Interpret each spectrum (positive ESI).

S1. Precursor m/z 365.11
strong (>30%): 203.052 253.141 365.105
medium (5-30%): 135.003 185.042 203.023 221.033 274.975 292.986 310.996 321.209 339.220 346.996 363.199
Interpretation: Unassigned. Retention 22.1 min.

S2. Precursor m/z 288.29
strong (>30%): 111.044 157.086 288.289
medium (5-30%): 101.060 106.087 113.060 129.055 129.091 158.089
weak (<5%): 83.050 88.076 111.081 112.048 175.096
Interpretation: By mass alone: 106.087 C4H12NO2+, 83.050 C5H7O+. Retention 22.1 min.

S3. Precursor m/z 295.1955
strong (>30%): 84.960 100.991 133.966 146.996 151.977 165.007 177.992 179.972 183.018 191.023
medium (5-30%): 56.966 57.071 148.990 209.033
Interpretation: By mass alone: 57.071 C4H9+. Retention 22.1 min.

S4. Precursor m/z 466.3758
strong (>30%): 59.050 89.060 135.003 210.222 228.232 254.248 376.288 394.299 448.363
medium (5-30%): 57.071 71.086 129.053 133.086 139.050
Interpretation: By mass alone: 139.050 C6H7N2O2+, 133.086 C6H13O3+, 89.060 C4H9O2+, 71.086 C5H11+. Often a marker: 133.086 (polyethylene glycol unit), 89.060 (polyethylene glycol unit); isomers are possible. Retention 22.2 min.

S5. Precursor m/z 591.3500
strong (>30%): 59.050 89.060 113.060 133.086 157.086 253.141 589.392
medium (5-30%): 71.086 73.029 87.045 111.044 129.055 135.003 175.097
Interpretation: By mass alone: 133.086 C6H13O3+, 129.055 C6H9O3+, 113.060 C6H9O2+, 111.044 C6H7O2+, 89.060 C4H9O2+, 87.045 C4H7O2+, 73.029 C3H5O2+, 71.086 C5H11+, 59.050 C3H7O+. Often a marker: 133.086 (polyethylene glycol unit), 89.060 (polyethylene glycol unit); isomers are possible. Retention 22.3 min.

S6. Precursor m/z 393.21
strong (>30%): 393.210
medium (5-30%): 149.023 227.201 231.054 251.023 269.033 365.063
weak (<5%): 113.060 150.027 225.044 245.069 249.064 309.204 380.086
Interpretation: By mass alone: 113.060 C6H9O2+. Retention 22.1 min.

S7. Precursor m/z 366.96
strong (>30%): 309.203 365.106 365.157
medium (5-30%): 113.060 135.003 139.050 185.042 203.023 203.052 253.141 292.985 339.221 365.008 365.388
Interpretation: By mass alone: 139.050 C6H7N2O2+, 113.060 C6H9O2+. Retention 22.2 min.

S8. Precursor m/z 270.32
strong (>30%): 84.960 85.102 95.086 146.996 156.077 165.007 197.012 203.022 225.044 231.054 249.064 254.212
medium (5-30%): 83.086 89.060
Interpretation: Not annotated. Retention 22.2 min.

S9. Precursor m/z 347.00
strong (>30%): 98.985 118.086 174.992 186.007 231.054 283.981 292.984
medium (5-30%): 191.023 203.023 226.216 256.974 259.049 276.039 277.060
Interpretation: By mass alone: 118.086 C5H12NO2+. Retention 22.3 min.

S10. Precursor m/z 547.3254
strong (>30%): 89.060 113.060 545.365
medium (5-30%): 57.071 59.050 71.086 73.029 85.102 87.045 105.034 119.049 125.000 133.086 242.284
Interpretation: By mass alone: 133.086 C6H13O3+, 113.060 C6H9O2+, 89.060 C4H9O2+, 87.045 C4H7O2+, 85.102 C6H13+, 73.029 C3H5O2+, 71.086 C5H11+, 59.050 C3H7O+. Often a marker: 133.086 (polyethylene glycol unit), 89.060 (polyethylene glycol unit); isomers are possible. Retention 22.1 min.

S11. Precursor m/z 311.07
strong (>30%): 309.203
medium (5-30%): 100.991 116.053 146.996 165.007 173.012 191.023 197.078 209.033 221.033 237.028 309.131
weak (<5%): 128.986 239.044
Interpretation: Reads as metal adduct ion. (p = 0.57). Retention 22.3 min.

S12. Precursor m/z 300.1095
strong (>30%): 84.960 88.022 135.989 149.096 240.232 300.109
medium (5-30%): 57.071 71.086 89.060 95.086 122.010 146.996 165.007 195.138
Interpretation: By mass alone: 95.086 C7H11+, 89.060 C4H9O2+, 71.086 C5H11+. Often a marker: 89.060 (polyethylene glycol unit); isomers are possible. Retention 22.2 min.

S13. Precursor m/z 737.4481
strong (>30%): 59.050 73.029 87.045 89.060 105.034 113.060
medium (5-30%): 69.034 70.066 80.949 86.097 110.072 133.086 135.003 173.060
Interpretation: By mass alone: 133.086 C6H13O3+, 113.060 C6H9O2+, 110.072 C5H8N3+, 89.060 C4H9O2+, 87.045 C4H7O2+, 86.097 C5H12N+, 73.029 C3H5O2+, 70.066 C4H8N+, 69.034 C4H5O+. Often a marker: 133.086 (polyethylene glycol unit), 89.060 (polyethylene glycol unit), 70.066 (proline immonium); isomers are possible. Retention 22.3 min.

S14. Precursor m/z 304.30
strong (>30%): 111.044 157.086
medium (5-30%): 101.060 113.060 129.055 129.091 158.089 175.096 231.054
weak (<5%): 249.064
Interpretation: By mass alone: 101.060 C5H9O2+. Retention 22.3 min.

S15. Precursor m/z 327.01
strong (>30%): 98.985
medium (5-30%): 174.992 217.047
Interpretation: No confident match or formula. Retention 22.0 min.

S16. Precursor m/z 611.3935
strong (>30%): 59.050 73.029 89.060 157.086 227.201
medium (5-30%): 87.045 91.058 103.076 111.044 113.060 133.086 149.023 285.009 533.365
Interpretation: By mass alone: 133.086 C6H13O3+, 113.060 C6H9O2+, 111.044 C6H7O2+, 103.076 C5H11O2+, 89.060 C4H9O2+, 87.045 C4H7O2+, 73.029 C3H5O2+, 59.050 C3H7O+. Often a marker: 133.086 (polyethylene glycol unit), 89.060 (polyethylene glycol unit); isomers are possible. Retention 22.2 min.

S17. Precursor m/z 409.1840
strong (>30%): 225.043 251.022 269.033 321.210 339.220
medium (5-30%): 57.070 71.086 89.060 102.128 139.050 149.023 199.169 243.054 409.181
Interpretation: By mass alone: 139.050 C6H7N2O2+, 102.128 C6H16N+, 89.060 C4H9O2+, 71.086 C5H11+, 57.070 C4H9+. Often a marker: 89.060 (polyethylene glycol unit); isomers are possible. Retention 22.0 min.

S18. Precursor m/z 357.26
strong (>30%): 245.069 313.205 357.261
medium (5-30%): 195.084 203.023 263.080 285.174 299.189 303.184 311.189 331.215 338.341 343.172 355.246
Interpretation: Unassigned. Retention 22.1 min.

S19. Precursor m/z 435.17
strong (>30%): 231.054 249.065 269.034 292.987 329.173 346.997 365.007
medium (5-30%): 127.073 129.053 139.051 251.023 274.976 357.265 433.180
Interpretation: By mass alone: 139.051 C6H7N2O2+. Retention 22.1 min.

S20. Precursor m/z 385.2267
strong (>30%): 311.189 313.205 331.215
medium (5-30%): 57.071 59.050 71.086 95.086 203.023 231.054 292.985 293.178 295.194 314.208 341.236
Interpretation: By mass alone: 95.086 C7H11+, 71.086 C5H11+, 59.050 C3H7O+. Retention 22.2 min.

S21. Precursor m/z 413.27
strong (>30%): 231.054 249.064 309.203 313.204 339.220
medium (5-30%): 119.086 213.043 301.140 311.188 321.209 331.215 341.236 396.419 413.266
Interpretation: By mass alone: 119.086 C9H11+. Retention 22.3 min.

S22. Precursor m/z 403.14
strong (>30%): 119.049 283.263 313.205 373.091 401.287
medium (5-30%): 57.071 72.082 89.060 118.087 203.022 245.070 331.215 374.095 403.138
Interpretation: By mass alone: 118.087 C5H12NO2+, 89.060 C4H9O2+, 72.082 C4H10N+, 57.071 C4H9+. Often a marker: 89.060 (polyethylene glycol unit); isomers are possible. Retention 22.1 min.

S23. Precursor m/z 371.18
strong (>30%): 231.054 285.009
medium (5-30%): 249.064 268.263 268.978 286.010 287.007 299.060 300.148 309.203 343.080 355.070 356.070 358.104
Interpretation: Reads as siloxane background ion. (p = 0.95). Retention 22.3 min.

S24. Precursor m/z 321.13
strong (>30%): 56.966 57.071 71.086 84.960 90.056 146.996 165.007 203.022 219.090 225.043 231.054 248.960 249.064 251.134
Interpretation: By mass alone: 90.056 C3H8NO2+, 71.086 C5H11+. Retention 22.1 min.

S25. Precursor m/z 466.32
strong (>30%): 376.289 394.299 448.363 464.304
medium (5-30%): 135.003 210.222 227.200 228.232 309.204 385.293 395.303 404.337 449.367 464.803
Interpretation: No annotation. Retention 22.3 min.

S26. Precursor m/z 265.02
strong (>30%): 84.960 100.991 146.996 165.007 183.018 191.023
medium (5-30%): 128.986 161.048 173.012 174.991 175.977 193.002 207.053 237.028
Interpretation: Reads as metal adduct ion. (p = 0.50). Retention 22.3 min.

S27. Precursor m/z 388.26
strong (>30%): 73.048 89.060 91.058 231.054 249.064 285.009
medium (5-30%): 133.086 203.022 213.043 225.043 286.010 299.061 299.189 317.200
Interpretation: By mass alone: 133.086 C6H13O3+, 89.060 C4H9O2+. Often a marker: 133.086 (polyethylene glycol unit), 89.060 (polyethylene glycol unit); isomers are possible. Retention 22.2 min.

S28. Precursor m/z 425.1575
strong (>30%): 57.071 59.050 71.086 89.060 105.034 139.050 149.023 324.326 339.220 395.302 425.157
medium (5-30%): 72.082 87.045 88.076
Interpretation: By mass alone: 139.050 C6H7N2O2+, 89.060 C4H9O2+, 88.076 C4H10NO+, 87.045 C4H7O2+, 72.082 C4H10N+, 71.086 C5H11+, 59.050 C3H7O+. Often a marker: 89.060 (polyethylene glycol unit); isomers are possible. Retention 22.0 min.

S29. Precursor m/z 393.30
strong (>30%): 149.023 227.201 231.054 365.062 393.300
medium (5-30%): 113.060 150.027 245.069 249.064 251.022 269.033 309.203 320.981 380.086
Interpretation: By mass alone: 113.060 C6H9O2+. Retention 22.3 min.

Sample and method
Source: Theonella swinhoei
Mass spectrometer: Q Exactive
Preparation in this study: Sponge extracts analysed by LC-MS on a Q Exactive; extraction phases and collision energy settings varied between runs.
Dataset: Theonella swinhoei (white chemotype)
Accession: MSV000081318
